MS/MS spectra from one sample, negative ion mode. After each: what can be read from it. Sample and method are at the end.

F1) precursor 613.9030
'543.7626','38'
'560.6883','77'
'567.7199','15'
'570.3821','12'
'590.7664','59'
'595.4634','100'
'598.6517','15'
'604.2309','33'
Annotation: Reads as inorganic or metal-containing ion. Confidence 0.65. The spectrum may be mixed. Retention 33.7 min. CE 35.

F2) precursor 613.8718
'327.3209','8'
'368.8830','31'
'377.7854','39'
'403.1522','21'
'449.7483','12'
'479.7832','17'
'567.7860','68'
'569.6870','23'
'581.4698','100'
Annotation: Reads as inorganic or metal-containing ion. Confidence 0.65. Retention 33.4 min. CE 35.

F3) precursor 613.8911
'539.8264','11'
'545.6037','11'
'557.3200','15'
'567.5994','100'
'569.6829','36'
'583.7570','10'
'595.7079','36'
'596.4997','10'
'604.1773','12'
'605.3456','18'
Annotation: Reads as inorganic or metal-containing ion. Confidence 0.65. The spectrum may be mixed. Retention 28.3 min. CE 35.

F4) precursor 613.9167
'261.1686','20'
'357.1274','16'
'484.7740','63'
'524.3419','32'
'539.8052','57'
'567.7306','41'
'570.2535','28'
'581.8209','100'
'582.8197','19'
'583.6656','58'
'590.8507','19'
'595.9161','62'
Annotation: Reads as inorganic or metal-containing ion. Confidence 0.65. The spectrum may be mixed. Retention 32.8 min. CE 35.

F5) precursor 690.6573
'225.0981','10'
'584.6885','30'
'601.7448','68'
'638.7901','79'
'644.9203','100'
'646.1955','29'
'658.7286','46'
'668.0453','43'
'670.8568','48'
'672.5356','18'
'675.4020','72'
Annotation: Reads as inorganic or metal-containing ion. Confidence 0.65. Retention 31.6 min. CE 35.

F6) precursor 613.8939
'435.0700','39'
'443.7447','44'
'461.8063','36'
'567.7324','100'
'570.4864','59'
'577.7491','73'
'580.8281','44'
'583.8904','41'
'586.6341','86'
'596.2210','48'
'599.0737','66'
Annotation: Reads as inorganic or metal-containing ion. Confidence 0.65. Retention 32.5 min. CE 35.

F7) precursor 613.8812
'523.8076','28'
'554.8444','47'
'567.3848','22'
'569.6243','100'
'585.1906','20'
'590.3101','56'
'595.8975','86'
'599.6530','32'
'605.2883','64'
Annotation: Reads as inorganic or metal-containing ion. Confidence 0.65. Retention 28.8 min. CE 35.

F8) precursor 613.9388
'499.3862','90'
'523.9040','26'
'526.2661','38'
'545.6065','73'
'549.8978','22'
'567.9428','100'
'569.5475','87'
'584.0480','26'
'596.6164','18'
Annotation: Reads as inorganic or metal-containing ion. Confidence 0.65. The spectrum may be mixed. Retention 30.1 min. CE 35.

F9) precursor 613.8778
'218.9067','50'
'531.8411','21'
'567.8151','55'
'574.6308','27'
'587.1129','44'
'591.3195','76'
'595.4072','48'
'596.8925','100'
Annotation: Reads as inorganic or metal-containing ion. Confidence 0.65. The spectrum may be mixed. Retention 30.1 min. CE 35.

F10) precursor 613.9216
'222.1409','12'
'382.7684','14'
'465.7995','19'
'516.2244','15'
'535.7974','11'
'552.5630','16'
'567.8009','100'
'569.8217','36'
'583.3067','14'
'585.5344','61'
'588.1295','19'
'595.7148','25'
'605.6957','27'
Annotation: Reads as inorganic or metal-containing ion. Confidence 0.65. Retention 30.1 min. CE 35.

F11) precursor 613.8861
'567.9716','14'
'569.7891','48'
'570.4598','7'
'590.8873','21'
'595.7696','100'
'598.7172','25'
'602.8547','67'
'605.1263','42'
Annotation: Reads as inorganic or metal-containing ion. Confidence 0.65. The spectrum may be mixed. Retention 32.5 min. CE 35.

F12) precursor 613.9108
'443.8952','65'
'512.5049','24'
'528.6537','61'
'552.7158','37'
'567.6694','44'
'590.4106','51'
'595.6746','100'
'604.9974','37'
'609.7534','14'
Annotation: Reads as inorganic or metal-containing ion. Confidence 0.65. The spectrum may be mixed. Retention 33.5 min. CE 35.

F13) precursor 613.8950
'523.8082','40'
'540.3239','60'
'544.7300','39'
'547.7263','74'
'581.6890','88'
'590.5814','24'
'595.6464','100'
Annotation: Reads as inorganic or metal-containing ion. Confidence 0.65. The spectrum may be mixed. Retention 31.7 min. CE 35.

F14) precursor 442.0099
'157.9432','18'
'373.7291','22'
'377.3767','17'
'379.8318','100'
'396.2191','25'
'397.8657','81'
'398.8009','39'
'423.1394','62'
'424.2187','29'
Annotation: Reads as inorganic or metal-containing ion. Confidence 0.65. The spectrum may be mixed. Retention 27.8 min. CE 35.

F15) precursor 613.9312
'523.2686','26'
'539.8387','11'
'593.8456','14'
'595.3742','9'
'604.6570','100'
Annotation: Reads as inorganic or metal-containing ion. Confidence 0.65. The spectrum may be mixed. Retention 29.4 min. CE 35.

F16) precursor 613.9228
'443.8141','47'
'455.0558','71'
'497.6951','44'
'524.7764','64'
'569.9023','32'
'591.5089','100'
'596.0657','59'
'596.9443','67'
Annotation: Reads as inorganic or metal-containing ion. Confidence 0.65. Retention 27.8 min. CE 35.

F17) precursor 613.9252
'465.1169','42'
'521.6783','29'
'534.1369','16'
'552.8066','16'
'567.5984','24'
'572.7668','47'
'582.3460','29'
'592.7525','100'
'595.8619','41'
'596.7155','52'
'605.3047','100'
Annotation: Reads as inorganic or metal-containing ion. Confidence 0.65. The spectrum may be mixed. Retention 32.7 min. CE 35.

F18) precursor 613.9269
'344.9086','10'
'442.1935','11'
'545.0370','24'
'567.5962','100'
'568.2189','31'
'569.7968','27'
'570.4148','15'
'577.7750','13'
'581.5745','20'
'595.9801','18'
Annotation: Reads as inorganic or metal-containing ion. Confidence 0.65. Retention 31.1 min. CE 35.

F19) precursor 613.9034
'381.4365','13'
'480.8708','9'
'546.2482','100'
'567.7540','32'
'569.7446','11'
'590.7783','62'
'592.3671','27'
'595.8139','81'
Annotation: Reads as inorganic or metal-containing ion. Confidence 0.65. The spectrum may be mixed. Retention 31.8 min. CE 35.

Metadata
Instrument: LTQ-FT (Thermo Fisher Scientific)
Sample metadata: blank or medium control
Title: LC-MS analysis of parsley
Accession: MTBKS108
